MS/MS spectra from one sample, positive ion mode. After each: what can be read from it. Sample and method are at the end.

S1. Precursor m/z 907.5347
553.2209 : 9999 | 554.2247 : 3708 | 555.2285 : 807 | 597.2117 : 736 (C34H30N4NaO5+) | 628.2296 : 328 | 629.2385 : 3266 | 630.2427 : 1389 | 631.2435 : 339 | 907.5365 : 1362 (C55H72N4NaO6+ (precursor))
ID: Tentative composition C55H72N4NaO6+. It comes off at 11.4 min.
Possible structures for C55H72N4O6 [M+Na]+ (probability): Pheophytin-b, C=Cc1c(C)c2cc3nc(c4c5[nH]c(cc6nc(cc1[nH]2)C(C=O)=C6CC)c(C)c5C(=O)C4C(=O)OC)C(CCC(=O)OCC=C(C)CCCC(C)CCCC(C)CCCC(C)C)C3C: 13%; other: 87%

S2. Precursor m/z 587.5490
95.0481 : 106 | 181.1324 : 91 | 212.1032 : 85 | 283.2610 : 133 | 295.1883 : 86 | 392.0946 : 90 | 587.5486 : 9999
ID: Ion formula C36H72N2NaO2+; adduct and structure open. This ion alone may not settle the call. It comes off at 11.4 min.

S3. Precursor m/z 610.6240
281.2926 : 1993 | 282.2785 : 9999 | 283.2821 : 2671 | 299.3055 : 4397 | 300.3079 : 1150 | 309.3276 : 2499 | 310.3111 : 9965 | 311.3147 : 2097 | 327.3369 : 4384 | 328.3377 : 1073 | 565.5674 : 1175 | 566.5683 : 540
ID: Losses from the precursor: C2H7N to 565.5674. Formula candidates: C38H80N3O2+ 0.31. It comes off at 11.5 min.

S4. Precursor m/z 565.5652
281.2919 : 1461 | 282.2793 : 9999 (C18H36NO+) | 283.2827 : 2232 | 284.2850 : 418 | 299.3056 : 1958 (C18H39N2O+) | 309.3255 : 1484 (C20H41N2+) | 310.3105 : 8427 (C20H40NO+) | 311.3156 : 1911 | 327.3367 : 1402 (C20H43N2O+)
ID: Likely N-[2-(hexadecanoylamino)ethyl]octadecanamide, CCCCCCCCCCCCCCCCCC(=O)NCCNC(=O)CCCCCCCCCCCCCCC or a close isomer (C36H72N2O2, [M+H]+). Class: Fatty Acyls. It comes off at 11.5 min.
Possible structures for C36H72N2O2 [M+H]+ (probability): N-[2-(hexadecanoylamino)ethyl]octadecanamide, CCCCCCCCCCCCCCCCCC(=O)NCCNC(=O)CCCCCCCCCCCCCCC: 73%; other: 27%

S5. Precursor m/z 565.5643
281.2961 : 1594 (C18H37N2+) | 282.2783 : 9999 (C18H36NO+) | 283.2819 : 1792 | 284.2913 : 303 | 299.3012 : 1444 | 300.3123 : 303 | 309.3251 : 893 (C20H41N2+) | 310.3108 : 8031 (C20H40NO+) | 311.3146 : 1138 | 327.3358 : 426 (C20H43N2O+) | 328.3458 : 406 | 565.5679 : 371 (C36H73N2O2+ (precursor))
ID: Likely N-[2-(hexadecanoylamino)ethyl]octadecanamide, CCCCCCCCCCCCCCCCCC(=O)NCCNC(=O)CCCCCCCCCCCCCCC or a close isomer (C36H72N2O2, [M+H]+). Class: Fatty Acyls. It comes off at 11.5 min.
Possible structures for C36H72N2O2 [M+H]+ (probability): N-[2-(hexadecanoylamino)ethyl]octadecanamide, CCCCCCCCCCCCCCCCCC(=O)NCCNC(=O)CCCCCCCCCCCCCCC: 73%; other: 27%

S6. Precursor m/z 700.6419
107.0840 : 786 | 149.1272 : 680 | 167.0695 : 1074 (C9H11O3+) | 215.1784 : 767 (C16H23+) | 217.1903 : 815 | 252.2681 : 978 (C17H34N+) | 264.2648 : 2551 | 265.2520 : 3999 (C18H33O+) | 282.2785 : 9999 (C18H36NO+) | 283.2826 : 1006 | 300.2958 : 1639 | 301.2924 : 872 | 318.2972 : 969 | 333.1982 : 757 | 340.2859 : 796 (C20H38NO3+) | 383.2957 : 853 | 425.3773 : 729 | 646.6298 : 872 | 664.6306 : 1218 | 682.6317 : 2810 (C42H84NO5+ (H2O lost)) | 683.6370 : 2204 | 698.4887 : 1006
ID: C42H86NO6+; most likely C42H85NO6 as [M+H]+. No structure assigned. It comes off at 11.5 min.

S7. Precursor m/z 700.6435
107.0825 : 454 | 109.0978 : 692 | 121.1078 : 594 | 123.1198 : 859 | 252.2663 : 821 | 264.2661 : 3032 | 265.2542 : 2406 | 270.2772 : 535 | 282.2791 : 9999 (C18H36NO+) | 283.2807 : 2021 | 293.1972 : 622 | 300.2888 : 5551 (C18H38NO2+) | 310.2711 : 514 | 340.2786 : 649 | 365.3604 : 676 | 442.3877 : 438 (C26H52NO4+) | 646.6063 : 600 | 664.6273 : 1562 | 665.6227 : 762 | 682.6400 : 1135 | 683.6279 : 465 | 684.6341 : 584
ID: A weak lead: Cer 42:0;O5, C42H85NO6, [M+H]+. It comes off at 11.6 min.

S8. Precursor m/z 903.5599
477.2224 : 612 (C36H29O+) | 478.2380 : 688 (C32H32NO3+) | 521.2071 : 553 (C32H29N2O5+) | 535.2259 : 1046 | 536.2416 : 1369 (C34H34NO5+) | 537.2574 : 612 (C30H37N2O7+) | 548.2421 : 502 (C35H34NO5+) | 552.2309 : 595 | 553.2177 : 9999 (C32H31N3O6+•) | 554.2222 : 2007 | 565.2548 : 936 | 597.2086 : 774 | 607.0362 : 595 | 607.2456 : 2373 (C36H35N2O7+) | 608.2574 : 2739 | 629.2324 : 6235 | 705.4362 : 519 (C44H57N4O4+) | 886.5432 : 816 | 887.5541 : 680 | 888.5597 : 570 | 901.5437 : 867 | 903.5523 : 936 (C55H75N4O7+ (precursor))
ID: Tentative composition C55H75N4O7+. Class: Tetrapyrroles and derivatives. This scan alone may not settle the call. It comes off at 11.7 min.

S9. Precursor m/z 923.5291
117.0665 : 421 | 136.1194 : 484 | 217.1022 : 445 | 552.2281 : 421 | 569.2211 : 1608 (C37H31NO5+•) | 570.2149 : 476 | 571.2200 : 414 | 595.1996 : 1194 | 596.2004 : 734 | 609.2361 : 586 | 612.2211 : 843 | 628.2487 : 593 | 644.2233 : 460 | 645.2311 : 9999 | 646.2347 : 3371 | 647.2170 : 453 | 797.5250 : 999 | 847.5316 : 421 | 923.5310 : 6567 (C55H72N4NaO7+ (precursor))
ID: C55H72N4NaO7+; most likely C55H72N4O7 as [M+Na]+. No structure assigned. This scan alone may not settle the call. It comes off at 11.8 min.

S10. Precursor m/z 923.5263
119.9531 : 559 | 535.2347 : 408 | 551.2008 : 388 | 568.2346 : 381 | 569.2222 : 1289 | 570.2154 : 1210 (C36H30N2O5+•) | 572.2214 : 395 | 586.2120 : 552 | 595.1947 : 1617 (C34H28N4NaO5+) | 601.2421 : 651 | 612.2242 : 1144 (C36H33N2NaO6+•) | 613.2202 : 348 | 643.2778 : 375 | 644.2240 : 690 | 644.2592 : 835 (C38H39NNaO7+) | 645.2316 : 9999 | 646.2335 : 3779 | 646.3245 : 440 | 647.2430 : 947 | 798.5280 : 381 | 919.5430 : 355 | 923.5336 : 5878 (C55H72N4NaO7+ (precursor))
ID: C55H72N4NaO7+; most likely C55H72N4O7 as [M+Na]+. No structure assigned. This scan alone may not settle the call. It comes off at 11.8 min.

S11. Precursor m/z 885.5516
547.2357 : 6440 (C33H31N4O4+) | 548.2363 : 2697 | 549.2455 : 731 | 575.2294 : 379 | 579.2662 : 405 | 606.2388 : 811 | 607.2566 : 9999 (C35H35N4O6+) | 608.2601 : 4336 | 609.2523 : 440 | 885.5539 : 2678 (C55H73N4O6+ (precursor))
ID: C55H73N4O6+; most likely C55H72N4O6 as [M+H]+. No structure assigned. Class: Tetrapyrroles and derivatives. It comes off at 12.1 min.
Possible structures for C55H72N4O6 [M+H]+ (probability): C=CC1=C(C)C2=NC1=CC1=NC(=C(CC)C1=CO)C=c1[nH]c3c(c1C)C(=O)C(C(=O)OC)C=3C1=NC(=C2)C(C)C1CCC(=O)OCC=C(C)CCCC(C)CCCC(C)CCCC(C)C: 30%; C=CC1=C(C)C2=NC1=CC1=NC(=CC3=NC4=C(C5=NC(=C2)C(C)C5CCC(=O)OCC=C(C)CCCC(C)CCCC(C)CCCC(C)C)C(O)(C(=O)OC)C(=O)C4=C3C)C(CC)=C1C: 7%; C=CC1=C2C=C3N=C(C=c4[nH]c5c(c4C)C(=O)C(C(=O)OC)C=5C4=NC(=CC(=N2)C1=CO)C(C)C4CCC(=O)OCC=C(C)CCCC(C)CCCC(C)CCCC(C)C)C(CC)=C3C: 4%; other: 59%

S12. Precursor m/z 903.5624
535.2318 : 9999 (C32H31N4O4+) | 536.2390 : 5371 (C29H34N3O7+) | 537.2474 : 1992 (C32H33N4O4+) | 538.2565 : 1105 | 545.2175 : 999 (C33H29N4O4+) | 565.2491 : 1348 | 573.2133 : 1164 (C36H31NO6+•) | 581.2813 : 1098 | 597.2109 : 1427 | 605.2419 : 4143 (C35H33N4O6+) | 606.2455 : 1965 | 607.2571 : 4155 (C35H35N4O6+) | 608.2729 : 1367 (C36H38N3O6+) | 622.2485 : 1341 | 623.2485 : 6513 (C35H35N4O7+) | 624.2500 : 1900 | 625.2656 : 2990 (C35H37N4O7+) | 626.2728 : 1505 (C35H38N4O7+•) | 629.2377 : 4943 | 630.2367 : 1072 | 901.5427 : 1138 | 903.5623 : 4287 (C55H75N4O7+ (precursor))
ID: C55H75N4O7+; most likely C55H74N4O7 as [M+H]+. No structure assigned. Class: Tetrapyrroles and derivatives. This scan alone may not settle the call. It comes off at 12.1 min.
Possible structures for C55H74N4O7 [M+H]+ (probability): C=Cc1c(C)c2cc3nc(c4c5nc(cc6[nH]c(cc1[nH]2)c(C)c6CC)C(C)=C5C(=O)OC4(O)C(=O)OC)C(CCC(=O)OCC=C(C)CCCC(C)CCCC(C)CCCC(C)C)C3C: 38%; other: 62%

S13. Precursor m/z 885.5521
547.2330 : 5595 (C33H31N4O4+) | 548.2370 : 2357 | 549.2438 : 405 | 579.2609 : 301 | 606.2508 : 548 | 607.2543 : 9999 (C35H35N4O6+) | 608.2579 : 4108 | 609.2614 : 729 | 885.5510 : 3125 (C55H73N4O6+ (precursor))
ID: C55H73N4O6+; most likely C55H72N4O6 as [M+H]+. No structure assigned. Class: Tetrapyrroles and derivatives. It comes off at 12.1 min.
Possible structures for C55H72N4O6 [M+H]+ (probability): C=CC1=C(C)C2=NC1=CC1=NC(=C(CC)C1=CO)C=c1[nH]c3c(c1C)C(=O)C(C(=O)OC)C=3C1=NC(=C2)C(C)C1CCC(=O)OCC=C(C)CCCC(C)CCCC(C)CCCC(C)C: 30%; C=CC1=C(C)C2=NC1=CC1=NC(=CC3=NC4=C(C5=NC(=C2)C(C)C5CCC(=O)OCC=C(C)CCCC(C)CCCC(C)CCCC(C)C)C(O)(C(=O)OC)C(=O)C4=C3C)C(CC)=C1C: 7%; C=CC1=C2C=C3N=C(C=c4[nH]c5c(c4C)C(=O)C(C(=O)OC)C=5C4=NC(=CC(=N2)C1=CO)C(C)C4CCC(=O)OCC=C(C)CCCC(C)CCCC(C)CCCC(C)C)C(CC)=C3C: 4%; other: 59%

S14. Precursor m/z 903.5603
535.2332 : 9999 (C32H31N4O4+) | 536.2375 : 2047 | 537.2457 : 3625 (C29H35N3O7+•) | 538.2589 : 3156 (C34H36NO5+) | 539.2627 : 1503 | 545.2189 : 1557 (C33H29N4O4+) | 565.2421 : 4162 (C33H33N4O5+) | 573.2136 : 1592 (C36H31NO6+•) | 581.2726 : 2391 (C34H37N4O5+) | 597.2078 : 2563 | 605.2400 : 6967 (C35H33N4O6+) | 606.2372 : 2536 (C36H34N2O7+•) | 607.2493 : 4045 | 608.2501 : 1957 | 623.2501 : 7465 (C35H35N4O7+) | 624.2560 : 2915 | 625.2647 : 9408 (C35H37N4O7+) | 626.2675 : 2737 | 629.2363 : 4873 | 885.5319 : 1482 (C55H71N3O7+•) | 901.5471 : 1612 | 903.5605 : 7153 (C55H75N4O7+ (precursor))
ID: Tentative composition C55H75N4O7+. It comes off at 12.1 min.
Possible structures for C55H74N4O7 [M+H]+ (probability): C=Cc1c(C)c2cc3nc(c4c5nc(cc6[nH]c(cc1[nH]2)c(C)c6CC)C(C)=C5C(=O)OC4(O)C(=O)OC)C(CCC(=O)OCC=C(C)CCCC(C)CCCC(C)CCCC(C)C)C3C: 7%; CCC1=C(C)C2=NC1=CC1=C(C)C3=C(O)C(O)(C(=O)OC)C(=C4NC(=CC5=NC(=C2)C(C(C)=O)=C5C)C(C)C4CCC(=O)OCC=C(C)CCCC(C)CCCC(C)CCCC(C)C)C3=N1: 5%; other: 88%

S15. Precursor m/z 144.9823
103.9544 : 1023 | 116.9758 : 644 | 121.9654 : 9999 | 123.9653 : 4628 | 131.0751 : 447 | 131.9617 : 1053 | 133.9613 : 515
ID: Reads as inorganic or metal-containing ion. It comes off at 12.2 min.

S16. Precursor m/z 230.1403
106.0648 : 322 (C7H8N+) | 107.0608 : 2457 (C6H7N2+) | 108.0679 : 395 | 121.0805 : 264 | 123.0973 : 284 | 124.0877 : 1272 (C6H10N3+) | 141.0663 : 280 | 143.0804 : 318 | 148.0872 : 4951 (C8H10N3+ (C4H6N2 lost)) | 149.0811 : 2438 (C7H9N4+ (C5H7N lost)) | 150.0845 : 268 | 171.0965 : 264 | 172.0887 : 536 | 173.0845 : 295 | 182.1168 : 280 | 186.1329 : 234 | 188.1022 : 448 | 189.1108 : 1958 | 190.1102 : 475 | 211.1034 : 268 | 228.2339 : 360 | 230.1396 : 9999 (C12H16N5+ (precursor))
ID: Ion formula C12H16N5+; adduct and structure open. Class: Diazines. This scan alone may not settle the call. It comes off at 12.3 min.

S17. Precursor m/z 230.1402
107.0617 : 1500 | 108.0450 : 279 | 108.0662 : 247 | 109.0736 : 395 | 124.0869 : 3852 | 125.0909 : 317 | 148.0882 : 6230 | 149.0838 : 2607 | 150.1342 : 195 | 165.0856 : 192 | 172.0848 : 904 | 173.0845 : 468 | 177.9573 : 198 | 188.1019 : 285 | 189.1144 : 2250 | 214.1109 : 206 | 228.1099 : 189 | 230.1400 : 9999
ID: Ion formula C12H16N5+; adduct and structure open. This scan alone may not settle the call. It comes off at 12.3 min.

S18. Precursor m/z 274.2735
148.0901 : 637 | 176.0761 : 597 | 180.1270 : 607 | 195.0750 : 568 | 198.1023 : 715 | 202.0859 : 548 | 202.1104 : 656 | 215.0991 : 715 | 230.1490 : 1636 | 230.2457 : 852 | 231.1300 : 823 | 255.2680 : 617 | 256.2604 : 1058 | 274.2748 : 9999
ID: Tentative composition C16H36NO2+. It comes off at 12.3 min.

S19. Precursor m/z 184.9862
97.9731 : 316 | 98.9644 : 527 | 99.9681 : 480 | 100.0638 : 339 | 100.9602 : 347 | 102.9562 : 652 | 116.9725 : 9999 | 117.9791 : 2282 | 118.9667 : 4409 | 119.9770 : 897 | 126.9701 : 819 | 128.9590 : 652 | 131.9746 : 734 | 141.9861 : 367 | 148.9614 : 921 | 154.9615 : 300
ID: Reads as inorganic or metal-containing ion. It comes off at 12.4 min.

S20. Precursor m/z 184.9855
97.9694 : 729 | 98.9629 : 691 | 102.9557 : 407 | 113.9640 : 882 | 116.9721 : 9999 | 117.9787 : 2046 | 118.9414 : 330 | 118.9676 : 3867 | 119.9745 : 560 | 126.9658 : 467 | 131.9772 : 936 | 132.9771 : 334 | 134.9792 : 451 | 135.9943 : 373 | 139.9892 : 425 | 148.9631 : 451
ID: Reads as inorganic or metal-containing ion. It comes off at 12.4 min.

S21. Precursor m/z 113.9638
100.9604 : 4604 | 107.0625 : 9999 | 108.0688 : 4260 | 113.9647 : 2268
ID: Reads as inorganic or metal-containing ion. This scan alone may not settle the call. It comes off at 12.5 min.

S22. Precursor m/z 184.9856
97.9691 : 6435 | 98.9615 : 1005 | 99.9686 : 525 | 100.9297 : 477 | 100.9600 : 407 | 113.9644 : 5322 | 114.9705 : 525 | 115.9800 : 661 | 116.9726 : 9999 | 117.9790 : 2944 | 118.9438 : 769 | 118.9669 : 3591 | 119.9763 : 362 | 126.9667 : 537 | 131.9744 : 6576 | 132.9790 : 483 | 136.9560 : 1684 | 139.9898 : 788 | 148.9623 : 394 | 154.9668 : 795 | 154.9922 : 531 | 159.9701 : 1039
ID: Reads as inorganic or metal-containing ion. It comes off at 12.5 min.

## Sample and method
Sample origin: Atta texana
Mass spectrometer: maXis
Setting: fungus garden layer B
Method: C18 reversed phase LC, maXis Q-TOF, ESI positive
Extract: dichloromethane-methanol (2:1)
Material: fungus garden
Project: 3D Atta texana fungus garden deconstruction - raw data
Tags: Atta texana, Fungus-growing Atta texana
Repository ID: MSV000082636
